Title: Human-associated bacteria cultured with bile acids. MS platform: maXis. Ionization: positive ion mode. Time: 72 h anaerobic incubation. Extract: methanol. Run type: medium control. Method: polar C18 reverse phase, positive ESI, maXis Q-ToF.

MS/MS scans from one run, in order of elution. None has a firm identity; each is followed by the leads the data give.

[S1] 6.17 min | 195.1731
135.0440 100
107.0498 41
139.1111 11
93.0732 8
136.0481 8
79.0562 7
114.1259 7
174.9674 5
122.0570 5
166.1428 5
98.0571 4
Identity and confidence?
C13H23O+; most likely C13H22O as [M+H]+. No structure assigned. Much of the strong signal is not assigned to this ion.

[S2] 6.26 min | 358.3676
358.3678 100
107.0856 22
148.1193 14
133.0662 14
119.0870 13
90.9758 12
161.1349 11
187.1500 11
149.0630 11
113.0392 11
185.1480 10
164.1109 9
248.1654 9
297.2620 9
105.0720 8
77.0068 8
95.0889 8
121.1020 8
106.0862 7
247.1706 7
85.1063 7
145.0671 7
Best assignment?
Ion formula probably C22H48NO2+.

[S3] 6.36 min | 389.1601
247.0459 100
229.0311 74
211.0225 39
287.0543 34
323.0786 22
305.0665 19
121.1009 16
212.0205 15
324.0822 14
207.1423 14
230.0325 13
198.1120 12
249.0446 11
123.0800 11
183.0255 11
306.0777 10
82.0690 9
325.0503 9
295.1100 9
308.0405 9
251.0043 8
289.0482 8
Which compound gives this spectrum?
Small ions: 121.1009 C9H13+.

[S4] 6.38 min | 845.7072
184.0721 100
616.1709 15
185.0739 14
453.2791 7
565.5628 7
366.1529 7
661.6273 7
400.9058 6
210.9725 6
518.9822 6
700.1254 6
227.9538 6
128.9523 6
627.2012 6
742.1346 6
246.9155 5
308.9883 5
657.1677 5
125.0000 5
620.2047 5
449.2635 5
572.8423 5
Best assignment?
Ion formula probably C48H98N2O7P+.

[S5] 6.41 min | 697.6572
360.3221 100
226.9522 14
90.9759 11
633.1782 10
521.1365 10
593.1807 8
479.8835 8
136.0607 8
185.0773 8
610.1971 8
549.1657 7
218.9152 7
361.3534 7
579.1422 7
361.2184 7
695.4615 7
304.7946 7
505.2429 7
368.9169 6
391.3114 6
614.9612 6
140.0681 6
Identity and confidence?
The ion is C44H86N2NaO2+. This scan alone may not settle the call.

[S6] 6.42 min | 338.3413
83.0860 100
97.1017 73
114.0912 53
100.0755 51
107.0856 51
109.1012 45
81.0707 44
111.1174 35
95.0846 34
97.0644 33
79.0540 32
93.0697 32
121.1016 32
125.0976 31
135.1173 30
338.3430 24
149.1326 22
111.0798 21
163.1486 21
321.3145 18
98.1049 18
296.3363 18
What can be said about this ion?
C22H44NO+; most likely C22H43NO as [M+H]+. No structure assigned. Likely class: Fatty Acyls.
Fragment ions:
  79.0540: C6H7+
  81.0707: C6H9+
  83.0860: C6H11+
  93.0697: C7H9+
  97.0644: C6H9O+
  97.1017: C7H13+
  100.0755: C5H10NO+
  107.0856: C8H11+
  109.1012: C8H13+
  111.0798: C7H11O+
  111.1174: C8H15+
  114.0912: C6H12NO+
  121.1016: C9H13+
  135.1173: C10H15+
  149.1326: C11H17+
  163.1486: C12H19+
  321.3145: C22H41O+
  338.3430: C22H44NO+ (precursor)

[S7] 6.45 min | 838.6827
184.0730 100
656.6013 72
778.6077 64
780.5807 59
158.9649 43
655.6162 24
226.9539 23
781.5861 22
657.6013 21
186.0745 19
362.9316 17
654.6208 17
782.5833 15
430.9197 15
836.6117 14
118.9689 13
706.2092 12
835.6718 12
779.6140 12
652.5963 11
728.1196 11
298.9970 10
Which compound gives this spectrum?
Ion formula probably C47H95N2NaO6P+. The selected precursor is its M+1 isotope peak.

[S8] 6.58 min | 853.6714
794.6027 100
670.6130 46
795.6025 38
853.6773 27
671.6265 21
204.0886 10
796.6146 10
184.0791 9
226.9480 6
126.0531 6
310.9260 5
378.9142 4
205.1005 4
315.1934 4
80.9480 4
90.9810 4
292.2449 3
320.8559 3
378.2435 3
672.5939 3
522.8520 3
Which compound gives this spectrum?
Likely the lipid SM 42:1;O3 (C47H95N2O7P, [M+Na]+).
Fragment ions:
  126.0531: C4H9NNaO2+
  205.1005: C16H13+
  794.6027: C44H86NNaO7P+
  795.6025: C43H85N2NaO7P+
  853.6773: C47H95N2NaO7P+ (precursor)

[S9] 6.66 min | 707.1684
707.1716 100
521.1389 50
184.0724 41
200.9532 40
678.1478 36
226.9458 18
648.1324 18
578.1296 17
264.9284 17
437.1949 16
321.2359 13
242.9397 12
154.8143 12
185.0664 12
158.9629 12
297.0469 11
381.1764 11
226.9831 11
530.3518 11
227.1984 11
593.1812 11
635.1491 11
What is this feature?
Mass differences fit C5H7NO3 to 578.1296.

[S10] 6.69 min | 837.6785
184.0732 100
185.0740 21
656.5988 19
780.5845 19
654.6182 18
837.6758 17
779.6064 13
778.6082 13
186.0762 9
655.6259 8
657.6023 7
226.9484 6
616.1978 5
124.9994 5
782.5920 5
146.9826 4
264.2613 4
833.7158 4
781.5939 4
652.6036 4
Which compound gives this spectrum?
Ion formula probably C47H95N2NaO6P+.
Fragment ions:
  146.9826: C2H5NaO4P+
  778.6082: C44H86NNaO6P+
  779.6064: C43H85N2NaO6P+
  837.6758: C47H95N2NaO6P+ (precursor)

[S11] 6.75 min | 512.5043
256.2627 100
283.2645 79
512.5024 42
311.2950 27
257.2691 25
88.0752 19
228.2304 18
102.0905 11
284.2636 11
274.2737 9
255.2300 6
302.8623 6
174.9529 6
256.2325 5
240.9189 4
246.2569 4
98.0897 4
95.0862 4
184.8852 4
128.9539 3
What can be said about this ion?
The ion is C32H66NO3+. This scan alone may not settle the call.
Fragment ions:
  88.0752: C4H10NO+
  102.0905: C5H12NO+
  256.2627: C16H34NO+
  274.2737: C16H36NO2+
  283.2645: C18H35O2+
  311.2950: C20H39O2+
  512.5024: C32H66NO3+ (precursor)

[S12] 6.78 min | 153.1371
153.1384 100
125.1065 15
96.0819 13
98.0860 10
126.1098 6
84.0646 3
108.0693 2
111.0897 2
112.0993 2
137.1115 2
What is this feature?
Mass differences fit C2H4 to 125.1065, C3H6 to 111.0897.

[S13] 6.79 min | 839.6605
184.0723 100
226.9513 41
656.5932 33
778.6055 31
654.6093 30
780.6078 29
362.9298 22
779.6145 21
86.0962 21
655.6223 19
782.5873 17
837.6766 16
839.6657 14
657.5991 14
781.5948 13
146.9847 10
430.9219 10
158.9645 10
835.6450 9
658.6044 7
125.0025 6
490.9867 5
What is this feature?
Ion formula probably C46H93N2NaO7P+.
Fragment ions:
  86.0962: C5H12N+
  146.9847: C4H4O4P+
  184.0723: C9H12O4+•
  778.6055: C44H86NNaO6P+
  839.6657: C46H93N2NaO7P+ (precursor)

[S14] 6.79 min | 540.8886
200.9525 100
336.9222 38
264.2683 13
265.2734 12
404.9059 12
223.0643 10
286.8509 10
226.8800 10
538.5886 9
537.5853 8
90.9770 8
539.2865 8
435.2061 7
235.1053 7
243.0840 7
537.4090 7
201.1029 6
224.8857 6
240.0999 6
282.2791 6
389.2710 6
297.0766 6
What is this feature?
Reads as inorganic or metal-containing ion. This scan alone may not settle the call.

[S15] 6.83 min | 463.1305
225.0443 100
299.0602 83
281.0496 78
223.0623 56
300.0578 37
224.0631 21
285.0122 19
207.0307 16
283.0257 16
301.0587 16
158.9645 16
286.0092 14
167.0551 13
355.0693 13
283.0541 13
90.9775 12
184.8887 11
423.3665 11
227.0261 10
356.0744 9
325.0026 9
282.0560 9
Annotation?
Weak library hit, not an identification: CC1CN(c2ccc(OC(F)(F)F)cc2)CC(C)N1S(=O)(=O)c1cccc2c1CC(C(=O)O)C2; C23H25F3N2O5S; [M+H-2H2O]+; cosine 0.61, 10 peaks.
